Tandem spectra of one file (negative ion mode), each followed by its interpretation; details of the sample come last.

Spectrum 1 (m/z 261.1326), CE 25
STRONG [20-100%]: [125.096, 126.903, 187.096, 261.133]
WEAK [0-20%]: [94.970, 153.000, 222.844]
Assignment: Best ion formula, uncertain: C12H21O6-. This scan alone may not settle the call. The spectrum may be mixed. RT 1074 s.

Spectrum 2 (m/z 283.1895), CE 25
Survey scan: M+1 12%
STRONG [20-100%]: [283.190 [C16H27O4- (precursor)]]
WEAK [0-20%]: [97.031, 126.903, 127.000, 221.189 [C15H25O- loss of CH2O3], 239.201 [C15H27O2- loss of CO2], 265.180 [C16H25O3- loss of H2O]]
Assignment: Best ion formula, uncertain: C16H27O4-. Estimated probability 0.89. RT 1059 s.

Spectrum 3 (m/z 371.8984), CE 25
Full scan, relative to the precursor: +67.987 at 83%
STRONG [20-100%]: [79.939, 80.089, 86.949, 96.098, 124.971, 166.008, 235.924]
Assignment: Reads as inorganic or metal-containing ion. Estimated probability 0.65. RT 1060 s.

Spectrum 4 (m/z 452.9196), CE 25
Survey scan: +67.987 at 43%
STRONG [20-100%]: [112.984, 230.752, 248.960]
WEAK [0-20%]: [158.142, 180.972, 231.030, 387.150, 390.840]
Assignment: Reads as salt cluster ion (C7H7O14Na6-). Estimated probability 0.91. RT 1074 s.

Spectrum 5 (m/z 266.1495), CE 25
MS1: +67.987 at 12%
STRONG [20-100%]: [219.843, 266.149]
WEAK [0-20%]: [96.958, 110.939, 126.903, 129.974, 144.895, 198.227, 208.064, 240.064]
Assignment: Reads as inorganic or metal-containing ion. Estimated probability 0.80. RT 1076 s.

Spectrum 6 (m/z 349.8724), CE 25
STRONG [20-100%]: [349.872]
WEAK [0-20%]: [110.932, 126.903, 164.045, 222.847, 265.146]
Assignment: Reads as inorganic or metal-containing ion. Estimated probability 0.80. RT 1075 s.

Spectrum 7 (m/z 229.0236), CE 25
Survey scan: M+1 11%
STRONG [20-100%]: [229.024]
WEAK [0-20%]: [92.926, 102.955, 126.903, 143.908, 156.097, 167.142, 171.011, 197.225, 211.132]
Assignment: Reads as inorganic or metal-containing ion. Estimated probability 0.80. RT 1079 s.

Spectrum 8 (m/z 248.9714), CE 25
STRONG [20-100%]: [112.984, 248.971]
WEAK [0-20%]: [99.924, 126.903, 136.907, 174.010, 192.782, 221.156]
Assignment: Reads as inorganic or metal-containing ion. Estimated probability 0.80. RT 1076 s.

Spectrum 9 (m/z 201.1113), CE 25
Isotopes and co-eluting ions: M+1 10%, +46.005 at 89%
STRONG [20-100%]: [139.111 [C9H15O- loss of CH2O3], 158.891, 201.111 [C10H17O4- (precursor)]]
WEAK [0-20%]: [75.007, 97.028, 112.938, 126.903, 139.075 [C8H11O2- loss of C2H6O2], 157.085 [C8H13O3- loss of C2H4O], 157.122 [C9H17O2- loss of CO2], 183.065, 183.100 [C10H15O3- loss of H2O]]
Assignment: Best ion formula, uncertain: C10H17O4-. Estimated probability 0.69. RT 1067 s.

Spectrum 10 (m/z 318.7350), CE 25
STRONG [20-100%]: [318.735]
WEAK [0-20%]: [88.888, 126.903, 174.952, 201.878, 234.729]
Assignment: Reads as inorganic or metal-containing ion. Estimated probability 0.65. RT 1076 s.

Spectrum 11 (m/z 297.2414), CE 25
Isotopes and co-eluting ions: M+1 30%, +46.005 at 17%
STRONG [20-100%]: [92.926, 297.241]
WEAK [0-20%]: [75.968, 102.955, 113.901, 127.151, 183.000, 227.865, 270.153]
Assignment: Best ion formula, uncertain: C18H33O3-. This scan alone may not settle the call. RT 1074 s.

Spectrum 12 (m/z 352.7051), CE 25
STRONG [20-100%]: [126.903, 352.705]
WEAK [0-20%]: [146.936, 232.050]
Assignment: Reads as inorganic or metal-containing ion. Estimated probability 0.65. RT 1075 s.

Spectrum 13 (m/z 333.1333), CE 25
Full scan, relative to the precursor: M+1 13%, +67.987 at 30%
STRONG [20-100%]: [265.146 [C12H25O4S- loss of CHNaO2]]
WEAK [0-20%]: [112.984, 126.903, 265.112, 265.179]
Assignment: [M-H+HCOONa]- of C12H26O4S; a weak lead is Dodecyl sulfate, CCCCCCCCCCCCOS(=O)(=O)O or something close to it. This ion alone may not settle the call. Estimated probability 0.69. RT 1071 s.

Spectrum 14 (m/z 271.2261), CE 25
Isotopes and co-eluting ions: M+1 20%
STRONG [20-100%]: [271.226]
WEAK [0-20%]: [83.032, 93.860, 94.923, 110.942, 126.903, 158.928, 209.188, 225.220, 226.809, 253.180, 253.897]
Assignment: Best ion formula, uncertain: C16H31O3-. This scan alone may not settle the call. RT 1072 s.

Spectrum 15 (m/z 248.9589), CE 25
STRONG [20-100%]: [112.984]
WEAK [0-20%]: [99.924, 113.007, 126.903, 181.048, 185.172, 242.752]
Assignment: Reads as inorganic or metal-containing ion. Estimated probability 0.65. The spectrum may be mixed. RT 1069 s.

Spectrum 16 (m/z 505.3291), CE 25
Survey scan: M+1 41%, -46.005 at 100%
STRONG [20-100%]: [459.134, 459.323 [C32H43O2- loss of CH2O2]]
WEAK [0-20%]: [219.883, 361.821]
Assignment: Best ion formula, uncertain: C33H45O4-. Likely class: Prenol lipids. Estimated probability 0.84. RT 1059 s.

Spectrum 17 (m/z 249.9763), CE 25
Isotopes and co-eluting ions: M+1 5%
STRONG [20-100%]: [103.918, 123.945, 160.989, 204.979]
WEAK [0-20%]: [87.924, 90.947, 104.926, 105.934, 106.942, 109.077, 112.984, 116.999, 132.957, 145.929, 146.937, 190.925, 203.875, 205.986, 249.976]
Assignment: Reads as inorganic or metal-containing ion. Estimated probability 0.80. RT 1069 s.

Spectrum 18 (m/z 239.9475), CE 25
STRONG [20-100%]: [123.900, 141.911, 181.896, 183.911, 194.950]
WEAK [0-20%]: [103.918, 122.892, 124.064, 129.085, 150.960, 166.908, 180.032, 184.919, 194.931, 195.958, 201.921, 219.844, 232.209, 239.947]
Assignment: Reads as inorganic or metal-containing ion. Estimated probability 0.80. RT 1079 s.

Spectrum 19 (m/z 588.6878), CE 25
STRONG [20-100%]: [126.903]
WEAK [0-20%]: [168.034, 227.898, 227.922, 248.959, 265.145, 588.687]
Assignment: Reads as inorganic or metal-containing ion. This scan alone may not settle the call. Estimated probability 0.78. RT 1070 s.

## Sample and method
Organism: Mus musculus
Mass spectrometer: Thermo Q Exactive Plus Orbitrap
Run details: method: negative mode, reversed phase C18; material: liver; treatment: normal diet; time: 16 weeks; genotype: wild type; chromatography: Reversed phase; ACQUITY UPLC CSH C18 (100 x 2.1mm,1.7um)
Project: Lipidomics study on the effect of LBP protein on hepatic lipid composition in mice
